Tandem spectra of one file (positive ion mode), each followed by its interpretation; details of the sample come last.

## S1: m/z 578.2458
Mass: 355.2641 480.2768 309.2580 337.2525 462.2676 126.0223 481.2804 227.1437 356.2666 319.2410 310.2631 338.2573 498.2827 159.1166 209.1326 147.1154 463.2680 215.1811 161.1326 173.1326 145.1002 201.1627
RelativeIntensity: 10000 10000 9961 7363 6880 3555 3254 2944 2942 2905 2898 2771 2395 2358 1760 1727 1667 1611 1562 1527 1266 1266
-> Ion C26H44NO9S2+, likely [M+H]+ of C26H43NO9S2; structure open. Confidence 0.91. RT = 4.1 min.
Structure candidates for C26H43NO9S2 [M+H]+, most likely first: 0.15 CC(CCC(=O)NCCS(=O)(=O)O)C1CCC2C3CCC4CC(OS(=O)(=O)O)CCC4(C)C3CC(=O)C12C (in silico); 0.85 none of these
Peak assignments: m/z 498.2827 C26H42O9+•; m/z 355.2641 C24H35O2+; m/z 337.2525 C24H33O+; m/z 309.2580 C23H33+; m/z 227.1437 C16H19O+; m/z 209.1326 C16H17+; m/z 173.1326 C13H17+; m/z 161.1326 C12H17+; m/z 159.1166 C12H15+; m/z 126.0223 C2H8NO3S+

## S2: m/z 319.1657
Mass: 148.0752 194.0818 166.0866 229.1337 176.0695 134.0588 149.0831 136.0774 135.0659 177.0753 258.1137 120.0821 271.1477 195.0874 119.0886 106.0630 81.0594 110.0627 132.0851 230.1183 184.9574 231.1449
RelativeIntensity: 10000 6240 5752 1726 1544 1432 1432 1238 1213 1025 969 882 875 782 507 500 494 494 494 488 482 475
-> Ion C17H23N2O4+, likely [M+H]+ of C17H22N2O4; structure open. Confidence 0.86. RT = 3.9 min.
Peak assignments: m/z 258.1137 C15H16NO3+ (loss of C2H7NO); m/z 230.1183 C14H16NO2+ (loss of C3H7NO2); m/z 229.1337 C14H17N2O+ (loss of C3H6O3); m/z 194.0818 C10H12NO3+; m/z 166.0866 C9H12NO2+; m/z 149.0831 C9H11NO+•; m/z 148.0752 C9H10NO+; m/z 135.0659 C5H11O4+

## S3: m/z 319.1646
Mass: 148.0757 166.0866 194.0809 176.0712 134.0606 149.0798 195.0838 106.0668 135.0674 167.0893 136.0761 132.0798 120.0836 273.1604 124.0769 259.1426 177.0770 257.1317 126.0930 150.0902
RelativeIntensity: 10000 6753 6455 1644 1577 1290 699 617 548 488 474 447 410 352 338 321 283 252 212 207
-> Ion C17H23N2O4+, likely [M+H]+ of C17H22N2O4; structure open. Confidence 0.88. RT = 3.8 min.
Peak assignments: m/z 194.0809 C10H12NO3+; m/z 176.0712 C10H10NO2+; m/z 166.0866 C9H12NO2+; m/z 148.0757 C9H10NO+; m/z 136.0761 C8H10NO+; m/z 134.0606 C8H8NO+

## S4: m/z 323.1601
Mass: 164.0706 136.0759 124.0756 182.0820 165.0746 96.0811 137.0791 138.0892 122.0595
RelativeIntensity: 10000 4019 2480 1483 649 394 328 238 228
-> Ion formula probably C16H23N2O5+. Confidence 0.51. RT = 3.2 min.
Peak assignments: m/z 182.0820 C9H12NO3+; m/z 164.0706 C9H10NO2+; m/z 136.0759 C8H10NO+; m/z 124.0756 C7H10NO+

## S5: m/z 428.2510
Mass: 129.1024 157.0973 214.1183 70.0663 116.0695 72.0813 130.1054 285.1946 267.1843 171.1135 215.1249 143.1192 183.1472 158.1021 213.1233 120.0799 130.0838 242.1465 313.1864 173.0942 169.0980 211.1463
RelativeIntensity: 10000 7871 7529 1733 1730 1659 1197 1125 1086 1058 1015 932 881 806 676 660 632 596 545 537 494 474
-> [M+H]+ of C19H33N5O6; a weak lead is CC(C)C(NC(=O)CN)C(=O)NCC(=O)NC(C(=O)N1CCCC1C(=O)O)C(C)C or something close to it. Confidence 0.60. RT = 2.7 min.
Structure candidates for C19H33N5O6 [M+H]+, most likely first: 0.60 CC(C)C(NC(=O)CN)C(=O)NCC(=O)NC(C(=O)N1CCCC1C(=O)O)C(C)C; 0.40 none of these
Peak assignments: m/z 267.1843 C15H25NO3+•; m/z 242.1465 C6H20N5O5+; m/z 214.1183 C9H16N3O3+; m/z 213.1233 C10H17N2O3+; m/z 171.1135 C8H15N2O2+; m/z 169.0980 C8H13N2O2+; m/z 157.0973 C7H13N2O2+; m/z 143.1192 C7H15N2O+; m/z 129.1024 C6H13N2O+; m/z 72.0813 C4H10N+

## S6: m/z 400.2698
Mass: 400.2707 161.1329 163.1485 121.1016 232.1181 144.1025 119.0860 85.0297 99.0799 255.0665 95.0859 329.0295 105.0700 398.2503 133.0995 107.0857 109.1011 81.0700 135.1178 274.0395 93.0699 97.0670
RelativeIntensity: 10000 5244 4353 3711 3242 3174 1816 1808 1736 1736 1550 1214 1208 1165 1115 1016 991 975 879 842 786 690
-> Ion formula probably C21H38NO6+. Confidence 0.69. RT = 3.9 min.
Peak assignments: m/z 400.2707 precursor; m/z 232.1181 C10H18NO5+; m/z 163.1485 C12H19+; m/z 161.1329 C12H17+; m/z 144.1025 C7H14NO2+; m/z 135.1178 C10H15+; m/z 121.1016 C9H13+; m/z 119.0860 C9H11+; m/z 109.1011 C8H13+; m/z 107.0857 C8H11+; m/z 105.0700 C8H9+; m/z 99.0799 C6H11O+; m/z 95.0859 C7H11+; m/z 93.0699 C7H9+; m/z 81.0700 C6H9+

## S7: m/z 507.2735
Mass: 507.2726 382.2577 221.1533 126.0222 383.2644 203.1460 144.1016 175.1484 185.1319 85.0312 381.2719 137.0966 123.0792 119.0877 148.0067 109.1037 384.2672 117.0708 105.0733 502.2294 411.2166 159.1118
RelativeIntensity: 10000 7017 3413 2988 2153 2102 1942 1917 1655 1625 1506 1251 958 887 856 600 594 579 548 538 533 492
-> Ion formula probably C23H43N2O8S+. Confidence 0.51. RT = 4.0 min.
Peak assignments: m/z 507.2726 precursor; m/z 411.2166 C17H35N2O7S+ (loss of C6H8O); m/z 383.2644 C18H39O8+; m/z 221.1533 C14H21O2+; m/z 203.1460 C11H23OS+; m/z 175.1484 C13H19+; m/z 148.0067 C4H6NO3S+; m/z 144.1016 C7H14NO2+; m/z 137.0966 C9H13O+; m/z 126.0222 C2H8NO3S+; m/z 117.0708 C9H9+; m/z 105.0733 C5H13S+

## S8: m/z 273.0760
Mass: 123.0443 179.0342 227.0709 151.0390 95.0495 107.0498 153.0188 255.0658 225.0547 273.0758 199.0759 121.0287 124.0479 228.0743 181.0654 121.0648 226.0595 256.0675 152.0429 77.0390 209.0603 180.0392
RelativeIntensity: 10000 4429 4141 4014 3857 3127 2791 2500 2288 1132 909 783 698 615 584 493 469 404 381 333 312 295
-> Tentatively BIDD:ER0071, O=C1c2c(O)cc(O)cc2OCC1c1ccc(O)cc1 (C15H12O5, [M+H]+). Confidence 0.52. RT = 4.2 min.
Structure candidates for C15H12O5 [M+H]+, most likely first: 0.52 BIDD:ER0071, O=C1c2c(O)cc(O)cc2OCC1c1ccc(O)cc1; 0.18 6-Hydroxydihydrodaidzein, O=C1c2cc(O)c(O)cc2OCC1c1ccc(O)cc1; 0.05 8-Hydroxydihydrodaidzein, O=C1c2ccc(O)c(O)c2OCC1c1ccc(O)cc1; 0.04 7,8-dihydroxy-3-(4-hydroxyphenyl)-3,4-dihydrochromen-2-one, O=C1Oc2c(ccc(O)c2O)CC1c1ccc(O)cc1; 0.21 none of these
Peak assignments: m/z 273.0758 precursor; m/z 255.0658 C15H11O4+ (loss of H2O); m/z 227.0709 C14H11O3+ (loss of CH2O2); m/z 225.0547 C14H9O3+ (loss of CH4O2); m/z 199.0759 C13H11O2+ (loss of C2H2O3); m/z 181.0654 C13H9O+ (loss of C2H4O4); m/z 179.0342 C9H7O4+ (loss of C6H6O); m/z 153.0188 C7H5O4+; m/z 151.0390 C8H7O3+; m/z 123.0443 C7H7O2+; m/z 121.0648 C8H9O+; m/z 121.0287 C7H5O2+; m/z 107.0498 C7H7O+; m/z 95.0495 C6H7O+

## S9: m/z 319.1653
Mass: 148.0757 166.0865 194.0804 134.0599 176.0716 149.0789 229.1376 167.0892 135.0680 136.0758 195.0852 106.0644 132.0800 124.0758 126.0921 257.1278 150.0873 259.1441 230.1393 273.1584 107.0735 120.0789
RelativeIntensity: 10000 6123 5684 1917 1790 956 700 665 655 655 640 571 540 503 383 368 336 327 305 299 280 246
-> Ion C17H23N2O4+, likely [M+H]+ of C17H22N2O4; structure open. Confidence 0.88. RT = 3.9 min.
Peak assignments: m/z 176.0716 C10H10NO2+; m/z 166.0865 C9H12NO2+; m/z 148.0757 C9H10NO+; m/z 136.0758 C8H10NO+; m/z 134.0599 C8H8NO+; m/z 124.0758 C7H10NO+; m/z 106.0644 C7H8N+

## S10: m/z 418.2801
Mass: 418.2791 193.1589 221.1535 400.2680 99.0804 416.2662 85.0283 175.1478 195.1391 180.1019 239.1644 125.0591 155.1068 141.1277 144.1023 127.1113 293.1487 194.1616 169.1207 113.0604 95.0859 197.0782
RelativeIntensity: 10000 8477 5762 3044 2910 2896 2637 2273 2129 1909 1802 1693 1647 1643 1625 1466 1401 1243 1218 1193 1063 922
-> Ion C21H40NO7+, likely [M+H]+ of C21H39NO7; structure open. Confidence 0.78. RT = 3.6 min.
Peak assignments: m/z 418.2791 precursor; m/z 239.1644 C14H23O3+; m/z 221.1535 C14H21O2+; m/z 195.1391 C12H19O2+; m/z 193.1589 C13H21O+; m/z 180.1019 C10H14NO2+; m/z 175.1478 C13H19+; m/z 155.1068 C9H15O2+; m/z 144.1023 C7H14NO2+; m/z 141.1277 C9H17O+; m/z 127.1113 C8H15O+; m/z 125.0591 C7H9O2+; m/z 113.0604 C6H9O2+; m/z 99.0804 C6H11O+; m/z 95.0859 C7H11+; m/z 85.0283 C4H5O2+

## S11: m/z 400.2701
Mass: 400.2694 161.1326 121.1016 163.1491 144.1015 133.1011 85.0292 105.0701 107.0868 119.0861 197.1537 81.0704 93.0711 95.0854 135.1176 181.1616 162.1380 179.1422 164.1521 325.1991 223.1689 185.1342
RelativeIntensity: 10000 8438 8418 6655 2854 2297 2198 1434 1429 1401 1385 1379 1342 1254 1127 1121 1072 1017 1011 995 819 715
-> A weak lead: CAR 14:2;O2, C21H37NO6, [M+H]+. Confidence 0.56. RT = 3.9 min.
Peak assignments: m/z 400.2694 precursor; m/z 223.1689 C14H23O2+; m/z 197.1537 C12H21O2+; m/z 163.1491 C12H19+; m/z 161.1326 C12H17+; m/z 144.1015 C7H14NO2+; m/z 135.1176 C10H15+; m/z 133.1011 C10H13+; m/z 121.1016 C9H13+; m/z 119.0861 C9H11+; m/z 105.0701 C8H9+; m/z 95.0854 C7H11+; m/z 85.0292 C4H5O2+; m/z 81.0704 C6H9+

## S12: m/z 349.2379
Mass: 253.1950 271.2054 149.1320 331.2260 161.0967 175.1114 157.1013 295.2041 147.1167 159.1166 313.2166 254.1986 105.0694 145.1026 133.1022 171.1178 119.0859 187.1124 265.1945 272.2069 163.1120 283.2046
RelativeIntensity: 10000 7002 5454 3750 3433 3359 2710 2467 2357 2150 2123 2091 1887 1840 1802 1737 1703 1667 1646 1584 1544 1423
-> Ion C21H33O4+, likely [M+H]+ of C21H32O4; structure open. Confidence 0.81. RT = 3.8 min.
Structure candidates for C21H32O4 [M+H]+, most likely first: 0.44 CC(=O)C1(O)CCC2C3CCC4CC(O)CCC4(C)C3C(=O)CC21C; 0.30 Alfadolone, CC12CC(=O)C3C(CCC4CC(O)CCC43C)C1CCC2C(=O)CO; 0.06 CC(=O)C1(O)CCC2C3CC(=O)C4CC(O)CCC4(C)C3CCC21C; 0.20 none of these
Peak assignments: m/z 313.2166 C21H29O2+ (loss of 2 H2O); m/z 271.2054 C19H27O+ (loss of C2H6O3); m/z 253.1950 C19H25+ (loss of C2H8O4); m/z 187.1124 C13H15O+; m/z 175.1114 C12H15O+; m/z 171.1178 C13H15+; m/z 163.1120 C11H15O+; m/z 161.0967 C11H13O+; m/z 159.1166 C12H15+; m/z 157.1013 C12H13+; m/z 149.1320 C11H17+; m/z 147.1167 C11H15+; m/z 133.1022 C10H13+; m/z 119.0859 C9H11+; m/z 105.0694 C8H9+

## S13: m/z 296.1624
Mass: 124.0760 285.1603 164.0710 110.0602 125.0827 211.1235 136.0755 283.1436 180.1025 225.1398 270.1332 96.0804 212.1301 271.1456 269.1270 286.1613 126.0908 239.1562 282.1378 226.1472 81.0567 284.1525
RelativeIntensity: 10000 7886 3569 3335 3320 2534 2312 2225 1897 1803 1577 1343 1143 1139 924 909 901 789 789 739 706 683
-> Low-mass fragments fit 125.0827 C5H9N4+, 124.0760 C7H10NO+, 110.0602 C6H8NO+, 96.0804 C6H10N+. RT = 4.1 min

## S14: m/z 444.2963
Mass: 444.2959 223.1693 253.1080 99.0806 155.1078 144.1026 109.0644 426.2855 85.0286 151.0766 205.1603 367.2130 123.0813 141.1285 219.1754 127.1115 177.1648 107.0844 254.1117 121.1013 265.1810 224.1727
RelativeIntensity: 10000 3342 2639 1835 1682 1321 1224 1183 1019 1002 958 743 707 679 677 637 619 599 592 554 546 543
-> Ion formula probably C23H42NO7+. Confidence 0.59. RT = 4.2 min.
Peak assignments: m/z 444.2959 precursor; m/z 426.2855 C23H40NO6+ (loss of H2O); m/z 367.2130 C20H31O6+ (loss of C3H11NO); m/z 265.1810 C16H25O3+; m/z 223.1693 C14H23O2+; m/z 219.1754 C15H23O+; m/z 177.1648 C13H21+; m/z 155.1078 C9H15O2+; m/z 151.0766 C9H11O2+; m/z 144.1026 C7H14NO2+; m/z 141.1285 C9H17O+; m/z 127.1115 C8H15O+; m/z 123.0813 C8H11O+; m/z 121.1013 C9H13+; m/z 109.0644 C7H9O+; m/z 99.0806 C6H11O+; m/z 85.0286 C4H5O2+

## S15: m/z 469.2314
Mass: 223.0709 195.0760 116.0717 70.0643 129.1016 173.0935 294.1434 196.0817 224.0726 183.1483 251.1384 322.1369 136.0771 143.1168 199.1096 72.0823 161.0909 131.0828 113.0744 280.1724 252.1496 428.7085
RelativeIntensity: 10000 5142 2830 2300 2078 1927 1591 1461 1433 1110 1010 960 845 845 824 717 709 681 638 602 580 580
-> Ion formula probably C21H33N4O8+. This scan alone may not settle the call. Confidence 0.66. RT = 2.7 min.
Peak assignments: m/z 252.1496 C16H18N3+; m/z 223.0709 C10H11N2O4+; m/z 195.0760 C9H11N2O3+; m/z 131.0828 C5H11N2O2+; m/z 129.1016 C6H13N2O+; m/z 116.0717 C5H10NO2+; m/z 70.0643 C4H8N+

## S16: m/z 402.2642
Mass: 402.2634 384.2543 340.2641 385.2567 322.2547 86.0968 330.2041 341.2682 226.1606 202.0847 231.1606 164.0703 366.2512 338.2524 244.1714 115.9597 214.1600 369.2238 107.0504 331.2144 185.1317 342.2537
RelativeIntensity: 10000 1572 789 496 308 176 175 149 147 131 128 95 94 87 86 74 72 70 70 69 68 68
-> Ion C24H36NO4+, likely [M+H]+ of C24H35NO4; structure open. Confidence 0.85. RT = 3.5 min.
Peak assignments: m/z 402.2634 precursor; m/z 384.2543 C24H34NO3+ (loss of H2O); m/z 340.2641 C23H34NO+ (loss of CH2O3); m/z 322.2547 C23H32N+ (loss of CH4O4); m/z 214.1600 C15H20N+; m/z 164.0703 C9H10NO2+; m/z 107.0504 C7H7O+; m/z 86.0968 C5H12N+

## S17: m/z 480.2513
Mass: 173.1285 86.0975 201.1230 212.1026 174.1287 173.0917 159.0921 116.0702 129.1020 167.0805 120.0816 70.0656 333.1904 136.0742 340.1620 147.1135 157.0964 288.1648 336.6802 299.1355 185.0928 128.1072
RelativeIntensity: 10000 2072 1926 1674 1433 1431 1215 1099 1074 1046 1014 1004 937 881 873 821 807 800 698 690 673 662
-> Low-mass fragments fit 174.1287 C12H16N+, 159.0921 C10H11N2+, 147.1135 C6H15N2O2+, 128.1072 C7H14NO+, 120.0816 C8H10N+, 70.0656 C4H8N+. RT = 2.9 min

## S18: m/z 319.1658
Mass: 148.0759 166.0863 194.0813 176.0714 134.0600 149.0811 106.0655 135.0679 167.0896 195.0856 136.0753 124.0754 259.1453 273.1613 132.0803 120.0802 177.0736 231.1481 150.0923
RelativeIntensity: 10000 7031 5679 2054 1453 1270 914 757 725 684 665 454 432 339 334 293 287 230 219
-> Ion C17H23N2O4+, likely [M+H]+ of C17H22N2O4; structure open. Confidence 0.88. RT = 3.8 min.
Peak assignments: m/z 259.1453 C15H19N2O2+ (loss of C2H4O2); m/z 194.0813 C10H12NO3+; m/z 176.0714 C10H10NO2+; m/z 166.0863 C9H12NO2+; m/z 148.0759 C9H10NO+; m/z 136.0753 C8H10NO+; m/z 134.0600 C8H8NO+; m/z 124.0754 C7H10NO+; m/z 106.0655 C7H8N+

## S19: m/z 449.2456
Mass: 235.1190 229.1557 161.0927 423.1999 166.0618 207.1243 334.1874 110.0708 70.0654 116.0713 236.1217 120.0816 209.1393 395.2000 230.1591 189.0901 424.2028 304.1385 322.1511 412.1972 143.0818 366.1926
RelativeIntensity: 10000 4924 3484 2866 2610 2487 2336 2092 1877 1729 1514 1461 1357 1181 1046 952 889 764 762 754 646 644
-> Probably not a sample metabolite as such: magnesium adduct ion, MgC17H37N4O8+. Confidence 0.81. RT = 3.5 min

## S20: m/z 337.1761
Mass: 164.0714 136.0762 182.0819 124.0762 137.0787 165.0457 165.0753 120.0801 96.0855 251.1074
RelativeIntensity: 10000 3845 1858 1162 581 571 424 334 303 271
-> Ion formula probably C17H25N2O5+. Confidence 0.54. RT = 3.5 min.
Peak assignments: m/z 182.0819 C9H12NO3+; m/z 164.0714 C9H10NO2+; m/z 136.0762 C8H10NO+; m/z 124.0762 C7H10NO+

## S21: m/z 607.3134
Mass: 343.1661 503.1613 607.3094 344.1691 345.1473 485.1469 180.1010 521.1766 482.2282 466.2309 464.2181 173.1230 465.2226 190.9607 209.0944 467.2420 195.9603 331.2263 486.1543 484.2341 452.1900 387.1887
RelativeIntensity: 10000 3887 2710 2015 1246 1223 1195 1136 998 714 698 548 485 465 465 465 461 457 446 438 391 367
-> Ion C33H43N4O7+, likely [M+H]+ of C33H42N4O7; structure open. Class: Tetrapyrroles and derivatives. Confidence 0.86. RT = 3.8 min.
Peak assignments: m/z 607.3094 precursor; m/z 484.2341 C27H34NO7+; m/z 482.2282 C26H32N3O6+; m/z 464.2181 C26H30N3O5+; m/z 345.1473 C21H19N3O2+•; m/z 343.1661 C19H23N2O4+; m/z 180.1010 C8H12N4O+•

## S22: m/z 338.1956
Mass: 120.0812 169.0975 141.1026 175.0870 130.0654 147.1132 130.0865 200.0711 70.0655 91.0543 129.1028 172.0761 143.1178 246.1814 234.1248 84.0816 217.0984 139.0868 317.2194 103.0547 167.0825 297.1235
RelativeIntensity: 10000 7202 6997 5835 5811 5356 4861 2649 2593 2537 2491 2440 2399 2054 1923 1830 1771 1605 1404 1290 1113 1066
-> Low-mass fragments fit 147.1132 C6H15N2O2+, 143.1178 C7H15N2O+, 141.1026 C7H13N2O+, 139.0868 C7H11N2O+, 130.0865 C6H12NO2+, 130.0654 C9H8N+, 129.1028 C6H13N2O+, 120.0812 C8H10N+, 103.0547 C8H7+, 91.0543 C7H7+, 84.0816 C5H10N+, 70.0655 C4H8N+. RT = 2.7 min

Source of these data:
Organism or sample type: Acinonyx jubatus
Acquired on: maXis
Study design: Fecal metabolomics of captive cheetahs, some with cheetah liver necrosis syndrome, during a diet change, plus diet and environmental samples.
Treatment: Special Beef diet
Material: feces
Health: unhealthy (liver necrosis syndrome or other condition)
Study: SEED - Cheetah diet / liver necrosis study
